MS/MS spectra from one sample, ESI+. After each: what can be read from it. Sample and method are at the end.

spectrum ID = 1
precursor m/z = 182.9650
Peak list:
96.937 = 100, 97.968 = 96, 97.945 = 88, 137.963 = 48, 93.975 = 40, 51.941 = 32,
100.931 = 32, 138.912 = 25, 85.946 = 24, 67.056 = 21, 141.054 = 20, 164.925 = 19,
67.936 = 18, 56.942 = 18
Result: Likely inorganic or metal-containing ion. Confidence 0.65.

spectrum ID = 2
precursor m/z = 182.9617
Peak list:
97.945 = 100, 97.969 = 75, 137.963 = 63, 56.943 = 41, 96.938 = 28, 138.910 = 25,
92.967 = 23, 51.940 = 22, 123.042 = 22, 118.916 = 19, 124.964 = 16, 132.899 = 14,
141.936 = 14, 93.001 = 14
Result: Likely inorganic or metal-containing ion. Confidence 0.80.

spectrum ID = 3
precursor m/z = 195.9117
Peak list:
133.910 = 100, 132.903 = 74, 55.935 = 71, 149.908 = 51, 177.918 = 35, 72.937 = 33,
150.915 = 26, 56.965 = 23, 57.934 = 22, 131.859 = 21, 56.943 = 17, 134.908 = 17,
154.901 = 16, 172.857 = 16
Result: Likely inorganic or metal-containing ion. Confidence 0.80.

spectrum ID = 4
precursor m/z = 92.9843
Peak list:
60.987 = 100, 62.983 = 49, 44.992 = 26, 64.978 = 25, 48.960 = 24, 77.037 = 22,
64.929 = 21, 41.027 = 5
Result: Likely inorganic or metal-containing ion. Confidence 0.80.

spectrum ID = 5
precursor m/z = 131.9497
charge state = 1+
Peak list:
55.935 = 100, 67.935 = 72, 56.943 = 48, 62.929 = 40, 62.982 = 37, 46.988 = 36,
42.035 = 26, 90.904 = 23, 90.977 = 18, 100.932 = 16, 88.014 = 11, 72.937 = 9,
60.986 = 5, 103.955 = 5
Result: Likely inorganic or metal-containing ion. Confidence 0.80.

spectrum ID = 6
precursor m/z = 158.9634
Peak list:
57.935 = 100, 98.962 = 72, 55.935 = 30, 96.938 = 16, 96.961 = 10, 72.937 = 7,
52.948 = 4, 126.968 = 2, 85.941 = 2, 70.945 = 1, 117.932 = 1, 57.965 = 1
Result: Likely inorganic or metal-containing ion. Confidence 0.80.

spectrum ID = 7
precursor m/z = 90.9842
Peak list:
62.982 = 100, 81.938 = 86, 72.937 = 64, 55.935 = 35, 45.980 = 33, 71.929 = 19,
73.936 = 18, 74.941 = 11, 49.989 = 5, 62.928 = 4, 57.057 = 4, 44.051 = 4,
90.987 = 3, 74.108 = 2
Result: Likely inorganic or metal-containing ion. Confidence 0.80.

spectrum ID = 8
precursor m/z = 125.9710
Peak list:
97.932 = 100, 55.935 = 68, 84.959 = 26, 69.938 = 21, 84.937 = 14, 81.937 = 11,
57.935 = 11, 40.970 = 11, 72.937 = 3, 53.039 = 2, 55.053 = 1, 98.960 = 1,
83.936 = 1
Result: Likely inorganic or metal-containing ion. Confidence 0.80.

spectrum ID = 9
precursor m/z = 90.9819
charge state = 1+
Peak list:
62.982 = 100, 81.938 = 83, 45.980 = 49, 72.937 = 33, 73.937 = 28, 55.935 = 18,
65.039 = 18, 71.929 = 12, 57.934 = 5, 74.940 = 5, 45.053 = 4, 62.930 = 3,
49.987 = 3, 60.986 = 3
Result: Likely inorganic or metal-containing ion. Confidence 0.80.

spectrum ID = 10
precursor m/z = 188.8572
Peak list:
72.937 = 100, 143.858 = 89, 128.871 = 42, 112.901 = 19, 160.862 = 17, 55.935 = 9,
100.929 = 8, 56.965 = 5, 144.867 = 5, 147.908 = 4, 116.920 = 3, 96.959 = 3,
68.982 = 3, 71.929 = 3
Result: Likely inorganic or metal-containing ion. Confidence 0.80.

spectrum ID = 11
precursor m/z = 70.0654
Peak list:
70.065 = 100 [C4H8N+ (precursor)], 42.033 = 21 [C2H4N+ loss of C2H4], 55.935 = 19, 53.039 = 6 [C4H5+ loss of NH3], 53.936 = 3, 43.054 = 3 [C3H7+ loss of HCN]
Result: Tentative composition C4H8N+. Confidence 0.64.
Possible structures for C4H7N [M+H]+ (probability): 1-Pyrroline, C1=NCCC1 (32%); none of these (68%)

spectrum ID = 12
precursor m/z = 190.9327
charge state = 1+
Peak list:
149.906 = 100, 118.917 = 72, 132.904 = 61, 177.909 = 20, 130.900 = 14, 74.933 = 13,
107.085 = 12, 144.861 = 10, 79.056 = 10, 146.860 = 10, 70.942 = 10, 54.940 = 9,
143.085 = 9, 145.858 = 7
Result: Likely inorganic or metal-containing ion. Confidence 0.65.

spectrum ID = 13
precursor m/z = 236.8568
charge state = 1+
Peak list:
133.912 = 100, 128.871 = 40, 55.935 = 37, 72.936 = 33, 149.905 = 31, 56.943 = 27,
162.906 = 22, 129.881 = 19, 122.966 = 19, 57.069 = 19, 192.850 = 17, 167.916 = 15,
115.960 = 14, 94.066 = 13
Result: Likely inorganic or metal-containing ion. Confidence 0.65.

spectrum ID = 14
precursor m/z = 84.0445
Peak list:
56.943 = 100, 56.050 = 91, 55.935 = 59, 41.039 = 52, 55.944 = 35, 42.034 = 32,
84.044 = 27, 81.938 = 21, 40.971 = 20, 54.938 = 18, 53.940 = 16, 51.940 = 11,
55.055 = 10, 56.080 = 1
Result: Tentative composition C4H6NO+. This spectrum alone may not be enough to confirm it. Some main peaks are unassigned, so the spectrum may be mixed.

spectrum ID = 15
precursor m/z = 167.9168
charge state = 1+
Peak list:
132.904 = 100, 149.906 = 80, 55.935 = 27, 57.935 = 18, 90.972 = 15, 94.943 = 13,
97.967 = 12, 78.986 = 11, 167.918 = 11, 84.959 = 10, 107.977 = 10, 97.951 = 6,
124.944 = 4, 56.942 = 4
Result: Likely inorganic or metal-containing ion. Confidence 0.80.

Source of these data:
Sample origin: Homo sapiens
Acquired on: 6545 Q-TOF LC/MS
Project: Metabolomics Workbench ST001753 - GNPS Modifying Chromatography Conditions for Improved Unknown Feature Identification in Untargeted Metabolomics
Tags: GNPS
Repository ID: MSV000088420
